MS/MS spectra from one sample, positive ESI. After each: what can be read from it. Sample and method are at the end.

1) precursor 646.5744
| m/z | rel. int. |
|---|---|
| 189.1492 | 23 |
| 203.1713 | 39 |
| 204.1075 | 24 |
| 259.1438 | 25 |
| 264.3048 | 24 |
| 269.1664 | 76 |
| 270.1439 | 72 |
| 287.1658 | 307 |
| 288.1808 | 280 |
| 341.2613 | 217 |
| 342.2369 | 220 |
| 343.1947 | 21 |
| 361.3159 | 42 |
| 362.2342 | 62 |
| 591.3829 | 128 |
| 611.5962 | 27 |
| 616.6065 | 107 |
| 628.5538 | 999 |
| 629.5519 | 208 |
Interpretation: Best ion formula, uncertain: C41H76NO4+. A better scan would help confirm this. Much of the strong signal is not assigned to this ion. RT = 54.0 min

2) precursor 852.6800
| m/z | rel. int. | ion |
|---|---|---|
| 184.0178 | 544 |  |
| 184.9924 | 49 |  |
| 653.5729 | 73 |  |
| 709.6177 | 59 |  |
| 710.6569 | 123 |  |
| 711.6678 | 999 | C48H87O3+ |
| 721.7028 | 38 |  |
| 793.5854 | 32 |  |
| 794.6925 | 28 |  |
| 835.4609 | 28 |  |
| 852.6888 | 143 | C50H95NO7P+ (precursor) |
Interpretation: Ion C50H95NO7P+, likely [M+H]+ of C50H94NO7P; structure open. A better scan would help confirm this. RT = 54.7 min

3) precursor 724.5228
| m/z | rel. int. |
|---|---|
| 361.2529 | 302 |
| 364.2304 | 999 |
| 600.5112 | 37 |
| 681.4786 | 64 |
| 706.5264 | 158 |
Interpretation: Best ion formula, uncertain: C41H75NO7P+. A better scan would help confirm this. RT = 54.1 min

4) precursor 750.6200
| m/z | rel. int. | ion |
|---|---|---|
| 184.0237 | 999 | C7H6NO5+ |
| 185.0186 | 289 |  |
| 186.0254 | 117 |  |
| 359.2579 | 43 | C23H35O3+ |
| 361.2418 | 79 |  |
| 364.2458 | 584 | C21H34NO4+ |
| 365.2550 | 40 |  |
| 371.0120 | 77 |  |
| 372.0183 | 25 |  |
| 387.2735 | 250 | C21H39O6+ |
| 390.2659 | 342 | C23H36NO4+ |
| 392.2951 | 164 |  |
| 609.4962 | 115 |  |
| 626.6013 | 244 | C39H80NO4+ |
| 707.6340 | 29 |  |
| 732.5607 | 179 |  |
Interpretation: Best ion formula, uncertain: C45H84NO7+. A better scan would help confirm this. RT = 54.9 min

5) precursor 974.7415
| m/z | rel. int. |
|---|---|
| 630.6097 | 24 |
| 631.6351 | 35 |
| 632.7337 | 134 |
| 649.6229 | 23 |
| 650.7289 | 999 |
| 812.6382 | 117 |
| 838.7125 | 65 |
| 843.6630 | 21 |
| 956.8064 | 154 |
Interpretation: Best ion formula, uncertain: C54H104NO13+. A better scan would help confirm this. RT = 54.0 min

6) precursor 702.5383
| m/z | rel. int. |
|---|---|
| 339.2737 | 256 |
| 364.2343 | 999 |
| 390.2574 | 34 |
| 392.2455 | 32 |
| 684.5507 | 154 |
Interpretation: Ion formula C39H77NO7P+; adduct and structure open. A better scan would help confirm this. RT = 54.0 min

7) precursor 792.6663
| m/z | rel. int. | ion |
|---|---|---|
| 184.0080 | 90 |  |
| 264.2311 | 451 | C17H30NO+ |
| 600.6178 | 43 |  |
| 607.5857 | 49 |  |
| 612.5927 | 999 | C38H78NO4+ |
| 613.2852 | 42 |  |
| 614.6223 | 140 | C42H80NO+ |
| 630.6083 | 305 |  |
| 651.5183 | 115 | C39H71O7+ |
Interpretation: A weak lead: HexCer 42:2;O2, C48H91NO8, [M+H-H2O]+. A better scan would help confirm this. RT = 54.2 min

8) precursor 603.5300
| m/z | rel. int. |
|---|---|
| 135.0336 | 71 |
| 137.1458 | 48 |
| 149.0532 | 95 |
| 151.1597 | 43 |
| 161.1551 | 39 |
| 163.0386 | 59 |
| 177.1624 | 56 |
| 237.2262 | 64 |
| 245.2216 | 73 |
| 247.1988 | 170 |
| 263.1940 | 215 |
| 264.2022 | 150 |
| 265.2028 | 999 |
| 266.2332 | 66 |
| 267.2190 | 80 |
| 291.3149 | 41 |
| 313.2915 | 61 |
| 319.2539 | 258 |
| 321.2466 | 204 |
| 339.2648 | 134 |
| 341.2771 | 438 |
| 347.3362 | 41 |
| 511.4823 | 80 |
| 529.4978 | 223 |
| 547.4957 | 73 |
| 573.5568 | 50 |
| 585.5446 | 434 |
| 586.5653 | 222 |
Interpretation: Best ion formula, uncertain: C39H71O4+. A better scan would help confirm this. Much of the strong signal is not assigned to this ion. RT = 54.8 min

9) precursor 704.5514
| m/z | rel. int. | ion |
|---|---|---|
| 184.0082 | 182 |  |
| 184.9678 | 24 |  |
| 313.2404 | 189 |  |
| 341.2923 | 45 |  |
| 364.2426 | 175 |  |
| 365.2432 | 39 |  |
| 366.2462 | 27 |  |
| 392.2670 | 999 |  |
| 392.9652 | 37 |  |
| 563.5388 | 53 | C37H71O3+ |
| 686.5707 | 200 |  |
Interpretation: Probably PE O-34:1, C39H78NO7P, as [M+H]+. A better scan would help confirm this. RT = 53.7 min

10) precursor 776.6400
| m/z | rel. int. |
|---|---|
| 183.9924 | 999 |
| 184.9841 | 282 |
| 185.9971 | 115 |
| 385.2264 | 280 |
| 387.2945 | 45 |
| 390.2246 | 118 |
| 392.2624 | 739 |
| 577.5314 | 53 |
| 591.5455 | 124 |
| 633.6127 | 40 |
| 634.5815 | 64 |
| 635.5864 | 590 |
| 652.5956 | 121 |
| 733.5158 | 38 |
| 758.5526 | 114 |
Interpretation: Best ion formula, uncertain: C44H91NO7P+. A better scan would help confirm this. RT = 54.7 min

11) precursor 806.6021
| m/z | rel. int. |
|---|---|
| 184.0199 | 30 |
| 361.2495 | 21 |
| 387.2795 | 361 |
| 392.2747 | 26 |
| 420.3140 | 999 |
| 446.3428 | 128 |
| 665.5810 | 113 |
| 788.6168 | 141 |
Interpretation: Best ion formula, uncertain: C47H85NO7P+. A better scan would help confirm this. RT = 53.9 min

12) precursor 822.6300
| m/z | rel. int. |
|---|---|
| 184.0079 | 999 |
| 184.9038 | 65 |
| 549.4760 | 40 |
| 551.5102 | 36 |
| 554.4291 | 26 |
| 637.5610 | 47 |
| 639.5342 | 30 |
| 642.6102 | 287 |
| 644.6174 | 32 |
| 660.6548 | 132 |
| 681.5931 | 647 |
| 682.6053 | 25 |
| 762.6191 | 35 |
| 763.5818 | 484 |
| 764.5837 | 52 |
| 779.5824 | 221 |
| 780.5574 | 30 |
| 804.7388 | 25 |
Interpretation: Best ion formula, uncertain: C48H89NO7P+. RT = 54.6 min

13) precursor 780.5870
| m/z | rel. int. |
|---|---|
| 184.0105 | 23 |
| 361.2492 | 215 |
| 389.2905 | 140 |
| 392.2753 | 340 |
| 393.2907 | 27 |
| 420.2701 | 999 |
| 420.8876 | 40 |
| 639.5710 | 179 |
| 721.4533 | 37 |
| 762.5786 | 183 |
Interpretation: Best ion formula, uncertain: C45H83NO7P+. A better scan would help confirm this. RT = 54.4 min

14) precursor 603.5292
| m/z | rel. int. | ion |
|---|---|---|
| 135.0417 | 56 | C8H7O2+ |
| 149.0530 | 52 |  |
| 151.0656 | 29 |  |
| 163.0874 | 37 |  |
| 165.1146 | 31 |  |
| 177.1702 | 23 |  |
| 191.1186 | 21 |  |
| 247.1728 | 204 |  |
| 263.2637 | 28 |  |
| 264.2286 | 186 |  |
| 265.2132 | 999 | C17H29O2+ |
| 269.1733 | 28 |  |
| 287.1802 | 98 |  |
| 303.2545 | 30 |  |
| 319.2229 | 26 |  |
| 321.2441 | 230 | C20H33O3+ |
| 323.2283 | 27 |  |
| 339.2537 | 346 | C20H35O4+ |
| 341.2867 | 45 |  |
| 361.2631 | 21 |  |
| 363.3467 | 49 |  |
| 511.5579 | 45 |  |
| 529.4990 | 266 | C36H65O2+ |
| 547.4853 | 67 |  |
| 585.4905 | 126 |  |
Interpretation: Best ion formula, uncertain: C39H71O4+. A better scan would help confirm this. RT = 53.6 min

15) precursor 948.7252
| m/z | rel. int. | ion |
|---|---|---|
| 606.6796 | 75 |  |
| 624.6360 | 999 |  |
| 625.4126 | 21 |  |
| 786.7105 | 105 | C47H96NO7+ |
| 812.5558 | 121 |  |
| 817.6755 | 92 | C47H93O10+ |
| 930.8403 | 33 |  |
| 931.7679 | 55 |  |
Interpretation: A weak lead: Hex2Cer 40:0;O2, C52H101NO13, [M+H]+. A better scan would help confirm this. RT = 54.7 min

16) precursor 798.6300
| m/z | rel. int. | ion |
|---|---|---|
| 183.9919 | 999 |  |
| 185.0071 | 47 |  |
| 459.1990 | 61 |  |
| 460.2457 | 47 | C20H40NNaO7P+ |
| 599.5866 | 31 |  |
| 613.5172 | 51 |  |
| 636.6392 | 25 |  |
| 657.5817 | 387 |  |
| 664.4664 | 24 |  |
| 738.5889 | 146 |  |
| 739.5255 | 305 |  |
| 740.5911 | 21 |  |
| 755.5100 | 99 |  |
| 763.3893 | 73 |  |
| 780.5508 | 30 |  |
| 781.5553 | 30 |  |
Interpretation: A weak lead: PE O-39:0, C44H90NO7P, [M+Na]+. This ion alone may not settle the call. RT = 54.6 min

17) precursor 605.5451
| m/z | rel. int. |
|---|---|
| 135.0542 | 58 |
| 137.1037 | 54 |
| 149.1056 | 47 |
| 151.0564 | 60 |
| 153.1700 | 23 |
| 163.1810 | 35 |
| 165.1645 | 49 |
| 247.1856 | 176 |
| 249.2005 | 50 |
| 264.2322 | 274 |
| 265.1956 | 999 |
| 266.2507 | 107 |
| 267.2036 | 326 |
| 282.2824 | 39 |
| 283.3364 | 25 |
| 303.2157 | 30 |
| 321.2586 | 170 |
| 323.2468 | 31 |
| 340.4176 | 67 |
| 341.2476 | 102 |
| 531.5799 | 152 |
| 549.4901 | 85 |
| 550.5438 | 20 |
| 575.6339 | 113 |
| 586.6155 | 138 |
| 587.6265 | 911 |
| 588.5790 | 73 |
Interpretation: Ion formula C39H73O4+; adduct and structure open. A better scan would help confirm this. RT = 54.8 min

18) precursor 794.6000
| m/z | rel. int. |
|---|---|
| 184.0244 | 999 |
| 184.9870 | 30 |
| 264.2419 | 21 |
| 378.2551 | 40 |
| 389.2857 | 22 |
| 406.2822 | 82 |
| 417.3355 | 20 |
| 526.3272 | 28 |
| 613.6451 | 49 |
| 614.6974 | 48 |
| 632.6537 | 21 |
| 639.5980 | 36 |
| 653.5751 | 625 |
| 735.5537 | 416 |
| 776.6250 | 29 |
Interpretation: Best ion formula, uncertain: C46H85NO7P+. A better scan would help confirm this. RT = 53.7 min

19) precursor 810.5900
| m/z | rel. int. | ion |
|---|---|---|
| 184.0233 | 647 | C7H6NO5+ |
| 185.0074 | 31 |  |
| 422.3462 | 25 |  |
| 625.6202 | 165 | C44H81O+ |
| 627.5303 | 161 |  |
| 628.6771 | 66 |  |
| 629.6248 | 114 | C43H81O2+ |
| 630.6331 | 341 |  |
| 641.7040 | 24 |  |
| 647.7526 | 57 |  |
| 648.6694 | 149 |  |
| 669.6282 | 495 |  |
| 750.5285 | 84 |  |
| 751.5721 | 999 |  |
| 752.5518 | 115 | C43H79NO7P+ |
| 792.7130 | 760 |  |
| 793.6955 | 40 |  |
Interpretation: Best ion formula, uncertain: C46H85NO8P+. A better scan would help confirm this. RT = 53.9 min

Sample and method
Sample origin: Homo sapiens
Instrument: LTQ Orbitrap Velos
Preparation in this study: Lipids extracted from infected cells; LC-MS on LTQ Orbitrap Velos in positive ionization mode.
Sample metadata: treatment: icSARS-CoV delta ORF6 mutant infection; time: 72 h post-infection; method: lipidomics, positive ionization, LTQ Orbitrap Velos; material: cells; strain: 2B4; dose: MOI 5
Dataset: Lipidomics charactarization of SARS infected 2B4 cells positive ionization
Tags: proteomics
Repository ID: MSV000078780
